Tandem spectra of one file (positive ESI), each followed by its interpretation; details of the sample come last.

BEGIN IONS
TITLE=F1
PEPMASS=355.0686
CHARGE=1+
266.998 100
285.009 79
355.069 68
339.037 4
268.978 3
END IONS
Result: Reads as siloxane background ion. Observed at 21.0 min.

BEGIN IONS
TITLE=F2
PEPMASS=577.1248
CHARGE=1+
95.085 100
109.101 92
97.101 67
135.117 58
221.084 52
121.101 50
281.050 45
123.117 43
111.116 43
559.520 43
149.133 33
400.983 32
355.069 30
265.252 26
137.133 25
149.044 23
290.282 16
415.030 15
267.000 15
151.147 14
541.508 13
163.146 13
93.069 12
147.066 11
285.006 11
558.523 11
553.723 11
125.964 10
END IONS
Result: Small ions: 151.147 C11H19+, 149.133 C11H17+, 137.133 C10H17+, 135.117 C10H15+, 123.117 C9H15+, 121.101 C9H13+, 111.116 C8H15+, 109.101 C8H13+, 97.101 C7H13+, 95.085 C7H11+. Observed at 21.0 min.

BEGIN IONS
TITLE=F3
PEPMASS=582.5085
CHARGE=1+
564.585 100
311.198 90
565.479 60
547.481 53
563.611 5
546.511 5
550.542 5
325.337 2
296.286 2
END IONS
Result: The ion is C35H68NO5+. A better scan would help confirm this. Observed at 21.1 min.

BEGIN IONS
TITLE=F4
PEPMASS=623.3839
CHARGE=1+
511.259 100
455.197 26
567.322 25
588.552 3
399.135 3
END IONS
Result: Losses from the precursor: C4H8 to 567.322. Formula candidates: C28H55N4O11+ 0.09. Observed at 21.1 min.

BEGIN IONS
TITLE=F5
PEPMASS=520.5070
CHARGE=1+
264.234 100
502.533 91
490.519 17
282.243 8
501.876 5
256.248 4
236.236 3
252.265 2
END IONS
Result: The ion is C34H66NO2+. A better scan would help confirm this. Much of the strong signal is not assigned to this ion. Observed at 21.2 min.

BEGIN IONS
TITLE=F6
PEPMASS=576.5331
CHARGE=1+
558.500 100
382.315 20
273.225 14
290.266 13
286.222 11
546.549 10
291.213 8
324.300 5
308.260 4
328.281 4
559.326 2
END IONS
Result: The ion is C37H70NO3+. A better scan would help confirm this. Observed at 21.2 min.
Annotated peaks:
558.500 C37H66O3+•

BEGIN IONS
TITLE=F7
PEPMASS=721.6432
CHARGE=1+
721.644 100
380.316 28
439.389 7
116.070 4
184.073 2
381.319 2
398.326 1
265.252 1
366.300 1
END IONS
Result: Formula candidates: C44H85N2O5+ 0.74. Under C44H85N2O5+: fragment formulas: 439.389 C26H51N2O3+, 398.326 C23H44NO4+, 380.316 C23H42NO3+, 265.252 C18H33O+, 116.070 C5H10NO2+. Observed at 21.3 min.

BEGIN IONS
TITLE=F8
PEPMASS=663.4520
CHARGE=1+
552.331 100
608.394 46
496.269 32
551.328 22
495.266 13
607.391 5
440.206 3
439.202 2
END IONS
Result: Ion C42H64O4P+, likely [M+H]+ of C42H63O4P; structure open. Observed at 21.3 min.

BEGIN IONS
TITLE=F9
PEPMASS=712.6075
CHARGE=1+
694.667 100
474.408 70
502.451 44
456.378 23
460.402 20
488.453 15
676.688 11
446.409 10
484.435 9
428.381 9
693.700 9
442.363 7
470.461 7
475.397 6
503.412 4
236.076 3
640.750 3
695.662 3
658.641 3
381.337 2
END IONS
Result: The ion is C42H82NO7+. A better scan would help confirm this. Observed at 21.3 min.

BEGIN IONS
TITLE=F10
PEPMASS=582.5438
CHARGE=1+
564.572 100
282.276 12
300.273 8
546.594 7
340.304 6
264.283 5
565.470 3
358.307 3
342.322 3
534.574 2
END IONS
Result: Tentative composition C36H72NO4+. A better scan would help confirm this. Much of the strong signal is not assigned to this ion. Observed at 21.4 min.

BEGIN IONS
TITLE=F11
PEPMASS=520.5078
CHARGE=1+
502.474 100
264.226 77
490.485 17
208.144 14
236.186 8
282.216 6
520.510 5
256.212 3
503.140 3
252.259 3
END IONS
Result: The ion is C34H66NO2+. A better scan would help confirm this. Observed at 21.4 min.

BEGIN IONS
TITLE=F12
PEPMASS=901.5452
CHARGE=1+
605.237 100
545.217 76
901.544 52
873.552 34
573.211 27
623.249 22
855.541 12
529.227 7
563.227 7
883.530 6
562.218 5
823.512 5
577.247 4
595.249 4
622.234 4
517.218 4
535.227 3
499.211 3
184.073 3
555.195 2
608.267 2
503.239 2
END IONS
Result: Tentative composition C55H73N4O7+. Observed at 21.4 min.
Annotated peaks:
901.544 C55H73N4O7+ (precursor)
873.552 C54H73N4O6+ (loss of CO)
855.541 C54H71N4O5+ (loss of CH2O2)
823.512 C53H67N4O4+ (loss of C2H6O3)
623.249 C35H35N4O7+
605.237 C35H33N4O6+
573.211 C34H29N4O5+
563.227 C33H31N4O5+
545.217 C33H29N4O4+
Chance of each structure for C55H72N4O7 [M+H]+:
0.43 C=Cc1c(C)c2cc3nc(c4c5[nH]c(cc6nc(cc1[nH]2)C(C=O)=C6CC)c(C)c5C(=O)C4(O)C(=O)OC)C(CCC(=O)OCC=C(C)CCCC(C)CCCC(C)CCCC(C)C)C3C
0.57 none of these

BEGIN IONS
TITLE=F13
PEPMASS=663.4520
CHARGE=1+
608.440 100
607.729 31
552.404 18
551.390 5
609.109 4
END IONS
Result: The ion is C42H64O4P+. A better scan would help confirm this. Observed at 21.5 min.

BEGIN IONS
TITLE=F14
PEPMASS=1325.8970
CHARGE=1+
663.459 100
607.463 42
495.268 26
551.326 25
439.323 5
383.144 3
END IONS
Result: The ion is C84H127O8P2+. Another ion of the same compound would help confirm this. Much of the strong signal is not assigned to this ion. Observed at 21.5 min.

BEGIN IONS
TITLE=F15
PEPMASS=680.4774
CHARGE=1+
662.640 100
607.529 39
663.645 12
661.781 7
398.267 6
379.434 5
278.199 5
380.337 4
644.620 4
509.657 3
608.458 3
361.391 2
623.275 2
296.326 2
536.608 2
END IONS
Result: Tentative composition C42H67NO4P+. Another ion of the same compound would help confirm this. Much of the strong signal is not assigned to this ion. Observed at 21.5 min.

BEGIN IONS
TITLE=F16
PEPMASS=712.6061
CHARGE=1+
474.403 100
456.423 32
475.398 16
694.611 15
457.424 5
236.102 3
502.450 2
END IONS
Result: The ion is C42H82NO7+. A better scan would help confirm this. Observed at 21.6 min.

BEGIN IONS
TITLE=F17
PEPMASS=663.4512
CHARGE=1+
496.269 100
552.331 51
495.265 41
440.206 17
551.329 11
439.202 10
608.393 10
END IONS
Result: The ion is C42H64O4P+. Much of the strong signal is not assigned to this ion. Observed at 21.6 min.

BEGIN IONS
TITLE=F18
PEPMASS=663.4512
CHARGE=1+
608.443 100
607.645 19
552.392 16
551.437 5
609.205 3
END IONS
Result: The ion is C42H64O4P+. A better scan would help confirm this. Much of the strong signal is not assigned to this ion. Observed at 21.6 min.

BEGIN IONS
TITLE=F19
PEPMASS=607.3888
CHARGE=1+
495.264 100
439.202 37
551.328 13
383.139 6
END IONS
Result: Ion C38H56O4P+, likely [M+H]+ of C38H55O4P; structure open. Class: Organic phosphoric acids and derivatives. Observed at 21.6 min.
Annotated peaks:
551.328 C34H48O4P+ (loss of C4H8)
495.264 C30H40O4P+
439.202 C26H32O4P+
383.139 C22H24O4P+
Chance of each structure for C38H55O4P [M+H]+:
0.16 CC(C)(C)c1ccc(OP(=O)(Oc2ccc(C(C)(C)C)cc2C(C)(C)C)Oc2ccc(C(C)(C)C)cc2C(C)(C)C)cc1 (in silico)
0.04 (2-tert-butylphenyl) bis(2,4-ditert-butylphenyl) phosphate, CC(C)(C)c1ccc(OP(=O)(Oc2ccccc2C(C)(C)C)Oc2ccc(C(C)(C)C)cc2C(C)(C)C)c(C(C)(C)C)c1
0.80 none of these

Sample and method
Source given for the study: soil microbial community
Mass spectrometer: LTQ Orbitrap Velos Pro
Material: arid grassland soil
Method: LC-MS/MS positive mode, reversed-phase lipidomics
Time: 180 min after wet-up
Treatment: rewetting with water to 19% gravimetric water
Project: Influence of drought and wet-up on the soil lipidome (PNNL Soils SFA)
